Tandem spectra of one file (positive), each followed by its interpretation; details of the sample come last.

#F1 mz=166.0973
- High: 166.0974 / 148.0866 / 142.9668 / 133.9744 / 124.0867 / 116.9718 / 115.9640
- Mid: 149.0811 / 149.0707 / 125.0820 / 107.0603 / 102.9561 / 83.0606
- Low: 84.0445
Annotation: Tentative composition C8H12N3O+. A better scan would help confirm this. Elutes at 8.4 min.

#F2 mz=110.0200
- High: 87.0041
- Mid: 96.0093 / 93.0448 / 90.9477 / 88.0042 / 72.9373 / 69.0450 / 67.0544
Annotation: No confident match or formula. Elutes at 7.9 min.

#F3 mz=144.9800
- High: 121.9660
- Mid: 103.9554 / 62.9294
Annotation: Likely inorganic or metal-containing ion. A better scan would help confirm this. Elutes at 8.3 min.

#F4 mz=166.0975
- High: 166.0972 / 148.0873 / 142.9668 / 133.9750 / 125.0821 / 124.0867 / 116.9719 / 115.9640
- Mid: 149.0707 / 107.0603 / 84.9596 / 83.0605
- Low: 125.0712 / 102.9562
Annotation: Tentative composition C8H12N3O+. Elutes at 7.7 min.

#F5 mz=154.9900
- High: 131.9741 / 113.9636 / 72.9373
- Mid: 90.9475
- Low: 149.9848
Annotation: Likely inorganic or metal-containing ion. Elutes at 7.9 min.

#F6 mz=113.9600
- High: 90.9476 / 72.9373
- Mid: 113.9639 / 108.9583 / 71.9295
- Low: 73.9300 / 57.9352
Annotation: Likely inorganic or metal-containing ion. Elutes at 8.4 min.

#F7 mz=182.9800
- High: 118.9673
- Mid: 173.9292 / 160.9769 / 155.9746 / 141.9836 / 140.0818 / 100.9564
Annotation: Likely inorganic or metal-containing ion. Elutes at 8.4 min.

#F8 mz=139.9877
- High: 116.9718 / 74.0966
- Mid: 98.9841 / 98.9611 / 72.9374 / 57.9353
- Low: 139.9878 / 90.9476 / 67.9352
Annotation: Likely inorganic or metal-containing ion. Elutes at 7.5 min.

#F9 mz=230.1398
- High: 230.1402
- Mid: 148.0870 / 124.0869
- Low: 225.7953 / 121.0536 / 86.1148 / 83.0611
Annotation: Tentative composition C12H16N5+. A better scan would help confirm this. Elutes at 7.8 min.
Fragment ions: 83.0611 = C4H7N2+; 124.0869 = C6H10N3+; 148.0870 = C8H10N3+; 230.1402 = C12H16N5+ (precursor)

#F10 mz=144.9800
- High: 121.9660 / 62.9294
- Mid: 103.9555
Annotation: Likely inorganic or metal-containing ion. A better scan would help confirm this. Elutes at 7.8 min.

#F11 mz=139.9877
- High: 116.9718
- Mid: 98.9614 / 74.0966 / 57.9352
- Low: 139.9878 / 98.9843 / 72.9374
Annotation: Likely inorganic or metal-containing ion. Elutes at 8.1 min.

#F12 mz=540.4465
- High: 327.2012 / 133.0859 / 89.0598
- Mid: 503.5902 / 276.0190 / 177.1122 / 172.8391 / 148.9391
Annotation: Tentatively CCCCCCCCCCCCCCOCCOCCOCCOCCOCCOCCOCCO or a related isomer (C28H58O8, [M+NH4]+). Elutes at 7.7 min.
Structure candidates for C28H58O8 [M+NH4]+, most likely first: CCCCCCCCCCCCCCOCCOCCOCCOCCOCCOCCOCCO: 0.60; none of these: 0.40
Fragment ions: 327.2012 = C14H31O8+

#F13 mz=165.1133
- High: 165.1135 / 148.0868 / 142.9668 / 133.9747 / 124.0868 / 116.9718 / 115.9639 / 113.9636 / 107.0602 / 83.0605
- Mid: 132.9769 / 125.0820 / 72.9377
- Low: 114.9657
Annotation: Tentative composition C8H13N4+. Elutes at 8.0 min.
Fragment ions: 83.0605 = C4H7N2+; 107.0602 = C6H7N2+; 124.0868 = C6H10N3+; 125.0820 = C5H9N4+; 148.0868 = C8H10N3+; 165.1135 = C8H13N4+ (precursor)

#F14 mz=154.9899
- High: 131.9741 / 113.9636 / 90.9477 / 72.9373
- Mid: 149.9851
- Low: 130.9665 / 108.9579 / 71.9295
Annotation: Likely inorganic or metal-containing ion. Elutes at 8.5 min.

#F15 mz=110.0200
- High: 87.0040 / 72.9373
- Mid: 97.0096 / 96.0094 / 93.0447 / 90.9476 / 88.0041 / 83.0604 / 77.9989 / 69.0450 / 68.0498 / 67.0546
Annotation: No annotation. Elutes at 8.4 min.

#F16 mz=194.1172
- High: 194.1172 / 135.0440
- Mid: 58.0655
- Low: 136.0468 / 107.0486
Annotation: Ion C11H16NO2+, likely [M]+ of C11H16NO2; structure open. Elutes at 8.2 min.
Structure candidates for C11H16NO2 [M]+, most likely first: (4-carboxyphenyl)methyl-trimethylazanium, C[N+](C)(C)Cc1ccc(C(=O)O)cc1: 0.54; (3-carboxyphenyl)methyl-trimethylazanium, C[N+](C)(C)Cc1cccc(C(=O)O)c1: 0.06; none of these: 0.40
Fragment ions: 58.0655 = C3H8N+; 107.0486 = C7H7O+; 135.0440 = C8H7O2+; 194.1172 = C11H16NO2+ (precursor)

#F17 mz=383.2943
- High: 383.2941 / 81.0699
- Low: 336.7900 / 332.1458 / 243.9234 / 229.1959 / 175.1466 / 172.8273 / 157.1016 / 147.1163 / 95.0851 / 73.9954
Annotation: Composition C26H39O2+; not identified further. Elutes at 7.8 min.
Structure candidates, most likely first: Inecalcitol, CC(CC#CC(C)(C)O)C1CCC2C(=CC=C3CC(O)CC(O)C3)CCCC21C as [M+H-H2O]+: 0.30; CC(C)=CCCC(C)=CCCC(C)=CCCc1ccccc1C(=O)OC(C)C as [M+H]+: 0.06; CC(C)C=CC(C)C1CCC2C3CC(=O)C4(O)CC(O)CC(O)C4(C)C3CCC12C as [M+H-2H2O]+: 0.04; none of these: 0.60
Fragment ions: 81.0699 = C6H9+; 95.0851 = C7H11+; 147.1163 = C11H15+; 157.1016 = C12H13+; 383.2941 = C26H39O2+ (precursor)

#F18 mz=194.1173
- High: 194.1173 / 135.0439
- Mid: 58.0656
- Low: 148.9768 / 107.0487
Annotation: Ion C11H16NO2+, likely [M]+ of C11H16NO2; structure open. Elutes at 7.7 min.
Structure candidates for C11H16NO2 [M]+, most likely first: (4-carboxyphenyl)methyl-trimethylazanium, C[N+](C)(C)Cc1ccc(C(=O)O)cc1: 0.53; (3-carboxyphenyl)methyl-trimethylazanium, C[N+](C)(C)Cc1cccc(C(=O)O)c1: 0.06; none of these: 0.41
Fragment ions: 58.0656 = C3H8N+; 107.0487 = C7H7O+; 135.0439 = C8H7O2+; 194.1173 = C11H16NO2+ (precursor)

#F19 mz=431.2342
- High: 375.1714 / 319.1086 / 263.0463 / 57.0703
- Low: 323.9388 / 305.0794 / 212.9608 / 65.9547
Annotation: Ion C25H36O4P+, likely [M+H]+ of C25H35O4P; structure open. Elutes at 7.6 min.
Fragment ions: 57.0703 = C4H9+; 263.0463 = C13H12O4P+; 319.1086 = C17H20O4P+; 375.1714 = C21H28O4P+

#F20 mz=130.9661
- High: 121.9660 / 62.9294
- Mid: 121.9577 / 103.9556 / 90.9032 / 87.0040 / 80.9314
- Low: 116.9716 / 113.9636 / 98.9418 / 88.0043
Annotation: Likely inorganic or metal-containing ion. Elutes at 7.5 min.

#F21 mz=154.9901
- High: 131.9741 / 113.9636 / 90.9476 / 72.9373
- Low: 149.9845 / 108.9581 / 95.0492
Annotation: Likely inorganic or metal-containing ion. Elutes at 7.4 min.

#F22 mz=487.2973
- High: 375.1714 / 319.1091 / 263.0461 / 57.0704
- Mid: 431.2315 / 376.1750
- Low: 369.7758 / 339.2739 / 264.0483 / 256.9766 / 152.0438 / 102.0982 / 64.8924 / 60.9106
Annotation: [M+H]+ of C29H43O4P; best candidate, uncertain: CC(C)(C)c1cc2c(c(C(C)(C)C)c1)OP(=O)(O)Oc1c(cc(C(C)(C)C)cc1C(C)(C)C)C2. Class: Organic phosphoric acids and derivatives. Elutes at 7.5 min.
Structure candidates for C29H43O4P [M+H]+, most likely first: CC(C)(C)c1cc2c(c(C(C)(C)C)c1)OP(=O)(O)Oc1c(cc(C(C)(C)C)cc1C(C)(C)C)C2: 0.52; CC(C)(C)c1ccc2c(C(C)(C)C)c1Cc1c(C(C)(C)C)ccc(c1C(C)(C)C)OP(=O)(O)O2: 0.04; COP1(=O)Oc2c(cc(C(C)(C)C)cc2C(C)(C)C)-c2cc(C(C)(C)C)cc(C(C)(C)C)c2O1: 0.04; CC(C)(C)c1cc2c(c(C(C)(C)C)c1)Cc1c(cc(C(C)(C)C)cc1C(C)(C)C)OP(=O)(O)O2: 0.04; none of these: 0.36
Fragment ions: 57.0704 = C4H9+; 263.0461 = C13H12O4P+; 319.1091 = C17H20O4P+; 375.1714 = C21H28O4P+

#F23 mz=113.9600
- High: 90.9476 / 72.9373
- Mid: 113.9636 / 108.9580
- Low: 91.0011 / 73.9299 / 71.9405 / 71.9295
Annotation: Likely inorganic or metal-containing ion. Elutes at 7.9 min.

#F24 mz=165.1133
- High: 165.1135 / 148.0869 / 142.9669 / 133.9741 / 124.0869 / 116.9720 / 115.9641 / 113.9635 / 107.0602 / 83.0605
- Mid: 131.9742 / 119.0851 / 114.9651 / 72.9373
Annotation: Tentative composition C8H13N4+. Elutes at 7.5 min.

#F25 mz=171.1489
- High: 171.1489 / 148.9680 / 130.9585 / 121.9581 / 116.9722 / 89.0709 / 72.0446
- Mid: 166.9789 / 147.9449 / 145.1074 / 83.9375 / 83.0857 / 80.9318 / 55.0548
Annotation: Ion C9H19N2O+, likely [M+H]+ of C9H18N2O; structure open. Elutes at 7.7 min.

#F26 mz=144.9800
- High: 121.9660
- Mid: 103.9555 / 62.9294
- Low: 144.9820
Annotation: Likely inorganic or metal-containing ion. A better scan would help confirm this. Elutes at 7.3 min.

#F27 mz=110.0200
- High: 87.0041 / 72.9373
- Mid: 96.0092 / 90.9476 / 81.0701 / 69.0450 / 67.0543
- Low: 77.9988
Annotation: Unassigned. Elutes at 7.4 min.

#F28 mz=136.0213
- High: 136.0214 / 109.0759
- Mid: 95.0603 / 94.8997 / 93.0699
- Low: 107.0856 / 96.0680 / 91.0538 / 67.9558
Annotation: Unknown. Elutes at 8.4 min.

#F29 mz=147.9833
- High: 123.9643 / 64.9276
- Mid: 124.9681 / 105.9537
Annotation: Likely inorganic or metal-containing ion. Elutes at 8.1 min.

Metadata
Sample origin: Homo sapiens
Instrument: Q Exactive
Study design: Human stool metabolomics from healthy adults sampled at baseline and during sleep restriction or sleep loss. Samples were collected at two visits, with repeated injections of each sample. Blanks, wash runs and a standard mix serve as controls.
Preparation in this study: Stool extracted with ethanol-water (9:1); reverse-phase C18 LC-MS/MS on a Q Exactive, positive electrospray mode, 5 uL injection.
Sample: treatment: sleep restriction/sleep loss; extract: ethanol-water (9:1); time: visit 2; material: stool; method: C18 reverse phase, positive mode, Q Exactive
Dataset: ONR Primary - Stool
Repository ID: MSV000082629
